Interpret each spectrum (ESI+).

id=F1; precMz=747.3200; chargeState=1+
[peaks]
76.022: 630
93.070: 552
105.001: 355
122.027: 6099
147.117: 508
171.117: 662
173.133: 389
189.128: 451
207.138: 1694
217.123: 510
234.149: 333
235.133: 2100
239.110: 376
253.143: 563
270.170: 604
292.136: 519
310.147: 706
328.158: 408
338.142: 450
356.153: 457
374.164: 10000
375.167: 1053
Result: Possibly a dimer of the ion at 374.164. Low-mass fragments fit 171.117 C13H15+, 147.117 C11H15+, 93.070 C7H9+. Tentative formulas, best first: C34H55N2O12S2+, score 0.35; C30H55N2O17S+, score 0.35; C25H55N4O19S+, score 0.29. tR 171 s.

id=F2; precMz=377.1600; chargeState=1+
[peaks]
67.055: 2661 = C5H7+
78.018: 1937
79.054: 2201 = C6H7+
81.070: 2434 = C6H9+
85.029: 1483 = C4H5O2+
93.070: 3123 = C7H9+
95.086: 2329 = C7H11+
105.070: 1350 = C8H9+
107.086: 1367 = C8H11+
122.027: 4482
124.023: 10000
147.117: 2527 = C11H15+
171.117: 2297 = C13H15+
183.113: 1281
189.128: 1473 = C13H17O+
207.138: 3689 = C13H19O2+
208.142: 1500
217.123: 1461 = C14H17O2+
235.133: 3123 = C14H19O3+
236.136: 1323
270.170: 1357
377.164: 3765 = precursor
Result: Best ion formula, uncertain: C20H25O7+. tR 171 s.
Candidates for C20H24O7 [M+H]+, with the chance of each: Tripdiolide, CC(C)C12OC1C1OC13C1(C)CC(O)C4=C(COC4=O)C1CC1OC13C2O 25%; 5alpha-Hydroxytriptolide, CC(C)C12OC1C1OC13C1(OC1CC1(O)C4=C(CCC13C)C(=O)OC4)C2O 4%; other 71%

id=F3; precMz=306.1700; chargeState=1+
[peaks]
61.011: 1350
81.070: 2042 = C6H9+
95.086: 1288 = C7H11+
105.070: 1378 = C8H9+
119.086: 1339 = C9H11+
121.101: 1096 = C9H13+
123.117: 1476 = C9H15+
138.092: 1250 = C8H12NO+
147.117: 10000 = C11H15+
157.101: 1694 = C12H13+
165.128: 4868 = C11H17O+
166.087: 1838 = C9H12NO2+
175.112: 3694 = C12H15O+
180.102: 6885 = C10H14NO2+
181.106: 1440
193.123: 5801 = C12H17O2+
201.095: 2300
211.133: 1892 = C12H19O3+ (loss of C5H5NO)
229.144: 6489 = C12H21O4+ (loss of C5H3N)
243.105: 3142
289.147: 9790
306.172: 1615 = precursor
Result: Best ion formula, uncertain: C17H24NO4+. Another ion of the same compound would help confirm this. tR 173 s.

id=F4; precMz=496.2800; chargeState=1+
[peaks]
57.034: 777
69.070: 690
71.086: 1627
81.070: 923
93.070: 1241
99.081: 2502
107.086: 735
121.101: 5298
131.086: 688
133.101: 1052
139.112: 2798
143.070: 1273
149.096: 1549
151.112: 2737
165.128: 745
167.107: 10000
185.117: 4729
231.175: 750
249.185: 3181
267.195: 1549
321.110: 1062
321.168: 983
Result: Low-mass fragments fit 165.128 C11H17O+, 151.112 C10H15O+, 149.096 C10H13O+, 143.070 C7H11O3+, 133.101 C10H13+, 131.086 C10H11+, 121.101 C9H13+, 107.086 C8H11+, 93.070 C7H9+, 81.070 C6H9+, 71.086 C5H11+, 69.070 C5H9+, 57.034 C3H5O+. Tentative formulas, best first: C28H38N3O5+, score 0.12. tR 178 s.

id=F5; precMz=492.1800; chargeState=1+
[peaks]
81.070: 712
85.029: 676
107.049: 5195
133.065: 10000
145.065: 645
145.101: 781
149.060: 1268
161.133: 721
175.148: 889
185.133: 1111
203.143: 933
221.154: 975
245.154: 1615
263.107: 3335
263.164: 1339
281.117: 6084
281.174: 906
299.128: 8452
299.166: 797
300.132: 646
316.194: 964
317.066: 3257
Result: Low-mass fragments fit 161.133 C12H17+, 145.101 C11H13+, 85.029 C4H5O2+, 81.070 C6H9+. Tentative formulas, best first: C23H30N3O7S+, score 0.12. tR 181 s.

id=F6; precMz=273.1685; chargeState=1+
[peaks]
67.055: 4121 = C5H7+
81.070: 6318 = C6H9+
93.070: 5093 = C7H9+
95.086: 4746 = C7H11+
107.086: 5215 = C8H11+
109.101: 3967 = C8H13+
119.086: 4465 = C9H11+
121.101: 3958 = C9H13+
125.096: 4585 = C8H13O+
130.050: 4536
131.086: 3760 = C10H11+
133.101: 4346 = C10H13+
148.061: 4377
159.117: 7549 = C12H15+
173.133: 6167 = C13H17+
177.128: 5337 = C12H17O+ (loss of C2H8O4)
191.143: 4019 = C13H19O+ (loss of CH6O4)
195.138: 4778 = C12H19O2+ (loss of C2H6O3)
201.128: 5176 = C14H17O+ (loss of H8O4)
219.138: 10000 = C14H19O2+ (loss of 3 H2O)
237.148: 7070 = C14H21O3+ (loss of 2 H2O)
255.158: 3745
Result: C14H25O5+; most likely C14H24O5 as [M+H]+. No structure assigned. tR 183 s.

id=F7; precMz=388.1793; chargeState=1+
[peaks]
81.070: 2024 = C6H9+
88.040: 1580 = C3H6NO2+
93.070: 2671 = C7H9+
95.086: 1940 = C7H11+
105.070: 2268 = C8H9+
107.086: 2996 = C8H11+
119.086: 2986 = C9H11+
133.101: 2164 = C10H13+
147.081: 1980 = C10H11O+
161.133: 1527 = C12H17+
171.117: 1516 = C13H15+
175.148: 1719 = C13H19+
185.133: 3250 = C14H17+
189.128: 1597 = C13H17O+
203.143: 2869 = C14H19O+
213.128: 1558 = C15H17O+
221.154: 9404 = C14H21O2+
231.138: 5474 = C15H19O2+
248.165: 2122 = C15H22NO2+
249.149: 4851 = C15H21O3+
306.152: 1530 = C17H24NO2S+ (loss of CH6O4)
388.180: 10000 = precursor
Result: C18H30NO6S+; most likely C18H29NO6S as [M+H]+. No structure assigned. tR 183 s.

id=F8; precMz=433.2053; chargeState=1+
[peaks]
71.049: 1549 = C4H7O+
81.070: 2197 = C6H9+
93.070: 2197 = C7H9+
95.086: 2812 = C7H11+
99.044: 1501 = C5H7O2+
105.070: 1802 = C8H9+
107.086: 1527 = C8H11+
109.101: 1843 = C8H13+
119.086: 3640 = C9H11+
121.065: 2988 = C8H9O+
123.081: 1735 = C8H11O+
133.101: 2294 = C10H13+
147.081: 1926 = C10H11O+
161.133: 3823 = C12H17+
175.148: 4695 = C13H19+
179.107: 10000 = C11H15O2+
180.111: 2266
185.133: 2382 = C14H17+
203.143: 7319 = C14H19O+
221.154: 8813 = C14H21O2+
239.128: 2981 = C13H19O4+
239.164: 2834 = C14H23O3+
Result: Best ion formula, uncertain: C20H33O10+. A better scan would help confirm this. tR 184 s.

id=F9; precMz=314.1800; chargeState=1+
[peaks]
81.070: 3101 = C6H9+
91.054: 2076 = C7H7+
93.070: 2294 = C7H9+
95.086: 2111 = C7H11+
105.070: 2117 = C8H9+
107.086: 1581 = C8H11+
109.065: 2947 = C7H9O+
109.101: 2277 = C8H13+
117.070: 1626 = C9H9+
119.086: 3179 = C9H11+
122.027: 1571 = C3H8NO2S+
130.065: 1829 = C9H8N+
131.086: 2428 = C10H11+
133.101: 4473 = C10H13+
159.117: 3564 = C12H15+
161.096: 2534 = C11H13O+
173.133: 2610 = C13H17+
186.020: 10000
201.128: 2367 = C14H17O+
219.138: 3074 = C14H19O2+ (loss of C2H9NOS)
237.149: 1447 = C14H21O3+ (loss of C2H7NS)
297.152: 2067 = C16H25O3S+ (loss of NH3)
Result: Ion formula C16H28NO3S+; adduct and structure open. tR 185 s.

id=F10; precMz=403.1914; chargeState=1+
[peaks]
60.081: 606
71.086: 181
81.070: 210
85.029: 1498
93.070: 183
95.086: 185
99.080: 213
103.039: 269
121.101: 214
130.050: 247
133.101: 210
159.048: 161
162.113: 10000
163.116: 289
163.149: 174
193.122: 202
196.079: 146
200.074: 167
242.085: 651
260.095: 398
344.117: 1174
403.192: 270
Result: Losses from the precursor: C3H9N to 344.117. Low-mass fragments fit 85.029 C4H5O2+, 60.081 C3H10N+. tR 186 s.

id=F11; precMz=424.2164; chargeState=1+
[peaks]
81.070: 473 = C6H9+
85.029: 470 = C4H5O2+
85.101: 589 = C6H13+
93.070: 464 = C7H9+
95.086: 552 = C7H11+
99.081: 445 = C6H11O+
113.096: 1327 = C7H13O+
123.055: 1344
129.055: 662 = C6H9O3+
135.117: 1384 = C10H15+
149.133: 695 = C11H17+
151.076: 439 = C9H11O2+
153.128: 2688 = C10H17O+
171.138: 429 = C10H19O2+
195.138: 1626 = C12H19O2+
213.149: 10000 = C12H21O3+
213.184: 804 = C13H25O2+
214.152: 424
230.152: 655
231.160: 1033 = C12H23O4+
274.143: 1488 = C16H20NO3+
275.147: 465
Result: Best ion formula, uncertain: C18H34NO10+. Another ion of the same compound would help confirm this. tR 188 s.

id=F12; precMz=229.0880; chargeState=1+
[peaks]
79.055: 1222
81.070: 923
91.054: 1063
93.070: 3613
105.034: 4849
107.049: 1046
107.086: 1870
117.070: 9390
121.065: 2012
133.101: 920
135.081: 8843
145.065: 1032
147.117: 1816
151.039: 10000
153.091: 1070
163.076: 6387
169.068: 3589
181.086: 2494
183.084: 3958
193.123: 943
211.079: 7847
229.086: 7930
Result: Low-mass fragments fit 147.117 C11H15+, 133.101 C10H13+, 117.070 C9H9+, 107.086 C8H11+, 93.070 C7H9+, 91.054 C7H7+, 81.070 C6H9+, 79.055 C6H7+. tR 189 s.

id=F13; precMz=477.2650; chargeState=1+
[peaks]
60.081: 1760 = C3H10N+
67.055: 400 = C5H7+
81.070: 845 = C6H9+
85.029: 10000 = C4H5O2+
86.032: 1556
95.049: 352
109.101: 503 = C8H13+
118.032: 363
122.027: 1946 = C3H8NO2S+
123.117: 764 = C9H15+
124.023: 418
130.050: 727 = C5H8NO3+
130.086: 1366 = C6H12NO2+
144.102: 931 = C7H14NO2+
151.112: 967 = C10H15O+
152.115: 444
164.038: 1069 = C5H10NO3S+
169.122: 784 = C10H17O2+
170.126: 425
253.143: 1555 = C14H21O4+
254.147: 1345
255.158: 438
Result: Best ion formula, uncertain: C22H41N2O7S+. A better scan would help confirm this. tR 192 s.

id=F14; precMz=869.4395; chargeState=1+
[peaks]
71.086: 760 = C5H11+
81.070: 535 = C6H9+
85.101: 861 = C6H13+
93.070: 535 = C7H9+
95.086: 847 = C7H11+
99.081: 1406 = C6H11O+
107.086: 564 = C8H11+
109.101: 570 = C8H13+
113.096: 2256 = C7H13O+
121.101: 746 = C9H13+
123.080: 527 = C8H11O+
139.112: 2725 = C9H15O+
141.091: 542 = C8H13O2+
149.096: 451 = C10H13O+
163.148: 856 = C12H19+
177.164: 492 = C13H21+
187.148: 1388 = C14H19+
205.159: 2352 = C14H21O+
223.170: 10000 = C14H23O2+
224.173: 627
241.180: 2986 = C14H25O3+
259.190: 1293 = C14H27O4+
Result: Best ion formula, uncertain: C40H69O20+. Another ion of the same compound would help confirm this. tR 194 s.

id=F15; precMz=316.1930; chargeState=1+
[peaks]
81.070: 3518 = C6H9+
93.070: 2590 = C7H9+
95.086: 2871 = C7H11+
107.049: 2344 = C7H7O+
107.086: 2510 = C8H11+
119.086: 2603 = C9H11+
121.101: 2255 = C9H13+
133.101: 2148 = C10H13+
135.117: 2262 = C10H15+
139.076: 2345 = C8H11O2+
145.101: 6138 = C11H13+
161.133: 4619 = C12H17+
175.148: 6699 = C13H19+
185.133: 6973 = C14H17+
203.143: 6777 = C14H19O+
211.115: 3083 = C12H19OS+
221.154: 10000 = C14H21O2+ (loss of C2H9NOS)
239.165: 3696 = C14H23O3+ (loss of C2H7NS)
253.126: 2250 = C14H21O2S+ (loss of C2H9NO)
271.136: 2161 = C14H23O3S+ (loss of C2H7N)
299.167: 4990 = C16H27O3S+ (loss of NH3)
316.194: 2751 = precursor
Result: Best ion formula, uncertain: C16H30NO3S+. tR 196 s.

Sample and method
Organism: Homo sapiens
MS platform: Q Exactive
Sample metadata: clinical group: healthy; material: urine; method: C18 positive ESI, Q Exactive; extract: methanol
Dataset: Amerindians UrbanizationGradient
MassIVE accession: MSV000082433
